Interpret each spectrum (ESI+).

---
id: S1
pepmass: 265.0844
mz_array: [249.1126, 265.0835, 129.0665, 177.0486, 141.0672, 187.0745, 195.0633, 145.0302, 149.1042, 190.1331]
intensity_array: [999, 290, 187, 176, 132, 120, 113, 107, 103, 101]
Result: Ion formula probably C15H14NaO3+. This ion alone may not settle the call. Much of the strong signal is not assigned to this ion. It comes off at 121 s.

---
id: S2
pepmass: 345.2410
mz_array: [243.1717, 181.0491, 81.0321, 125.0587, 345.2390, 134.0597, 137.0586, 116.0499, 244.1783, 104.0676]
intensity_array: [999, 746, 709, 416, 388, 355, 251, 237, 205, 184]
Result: Composition C20H34NaO3+; not identified further. This scan alone may not settle the call. It comes off at 122 s.

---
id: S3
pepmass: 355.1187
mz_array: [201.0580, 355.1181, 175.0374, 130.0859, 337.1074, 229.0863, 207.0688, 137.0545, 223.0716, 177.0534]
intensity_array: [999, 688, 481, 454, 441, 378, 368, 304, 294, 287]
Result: Composition C20H19O6+; not identified further. This scan alone may not settle the call. Much of the strong signal is not assigned to this ion. It comes off at 122 s.

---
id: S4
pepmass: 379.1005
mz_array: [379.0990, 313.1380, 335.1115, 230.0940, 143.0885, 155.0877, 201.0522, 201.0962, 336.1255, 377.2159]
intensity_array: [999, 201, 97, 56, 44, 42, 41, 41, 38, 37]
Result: Ion formula probably C16H20NaO9+. It comes off at 123 s.

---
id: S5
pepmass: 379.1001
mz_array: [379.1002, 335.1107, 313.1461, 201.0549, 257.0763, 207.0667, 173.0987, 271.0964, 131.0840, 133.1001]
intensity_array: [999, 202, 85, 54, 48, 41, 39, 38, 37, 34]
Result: Ion formula probably C16H20NaO9+. This scan alone may not settle the call. It comes off at 124 s.

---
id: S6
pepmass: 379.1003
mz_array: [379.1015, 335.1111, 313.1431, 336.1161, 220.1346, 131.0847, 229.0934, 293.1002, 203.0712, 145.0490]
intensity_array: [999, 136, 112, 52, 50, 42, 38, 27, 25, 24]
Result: Ion formula probably C16H20NaO9+. It comes off at 126 s.

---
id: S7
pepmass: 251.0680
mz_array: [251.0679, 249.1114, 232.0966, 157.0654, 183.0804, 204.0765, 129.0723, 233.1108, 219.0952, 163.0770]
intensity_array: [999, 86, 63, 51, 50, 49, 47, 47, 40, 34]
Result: Unassigned. It comes off at 127 s.

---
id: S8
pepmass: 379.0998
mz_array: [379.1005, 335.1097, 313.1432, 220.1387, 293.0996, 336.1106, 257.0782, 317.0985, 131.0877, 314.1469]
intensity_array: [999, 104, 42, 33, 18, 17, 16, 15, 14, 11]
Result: Ion formula probably C16H20NaO9+. (p = 0.59). It comes off at 127 s.
Annotated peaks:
257.0782 C13H14NaO4+
293.0996 C13H18NaO6+ (loss of C3H2O3)
317.0985 C15H18NaO6+ (loss of CH2O3)
335.1097 C15H20NaO7+ (loss of CO2)
379.1005 C16H20NaO9+ precursor

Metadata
Organism: Citrus sinensis
Mass spectrometer: maXis 4G
Preparation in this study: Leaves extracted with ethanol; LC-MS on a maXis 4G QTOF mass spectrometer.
Run details: material: leaf; method: maXis 4G LC-MS; extract: ethanol
Project: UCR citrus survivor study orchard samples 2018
